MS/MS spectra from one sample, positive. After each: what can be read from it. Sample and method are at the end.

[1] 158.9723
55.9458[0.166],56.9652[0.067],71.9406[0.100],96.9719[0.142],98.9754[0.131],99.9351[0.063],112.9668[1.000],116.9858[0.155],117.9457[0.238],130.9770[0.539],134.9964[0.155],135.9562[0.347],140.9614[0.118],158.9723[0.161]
Reads as inorganic or metal-containing ion. (p = 0.80). RT 0.3 min.

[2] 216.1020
85.1141[0.020],122.0602[0.022] "C7H8NO+ (C6H6O lost)",157.0259[0.202],201.0782[0.216] "C12H11NO2+•",216.1019[1.000] "precursor"
C13H14NO2+; most likely C13H13NO2 as [M+H]+. No structure assigned. (p = 0.84). RT 1.7 min.
Candidates for C13H13NO2 [M+H]+, with the chance of each: 6-dimethylamino-2-naphthoic acid, CN(C)c1ccc2cc(C(=O)O)ccc2c1, p=14% | other, p=86%

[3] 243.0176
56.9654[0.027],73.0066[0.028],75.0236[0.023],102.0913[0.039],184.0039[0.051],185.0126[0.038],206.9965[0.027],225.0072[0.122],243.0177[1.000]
Mass differences fit H2O to 225.0072, 2 H2O to 206.9965. RT 1.8 min.

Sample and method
Source given for the study: environmental samples
Mass spectrometer: Q Exactive
Preparation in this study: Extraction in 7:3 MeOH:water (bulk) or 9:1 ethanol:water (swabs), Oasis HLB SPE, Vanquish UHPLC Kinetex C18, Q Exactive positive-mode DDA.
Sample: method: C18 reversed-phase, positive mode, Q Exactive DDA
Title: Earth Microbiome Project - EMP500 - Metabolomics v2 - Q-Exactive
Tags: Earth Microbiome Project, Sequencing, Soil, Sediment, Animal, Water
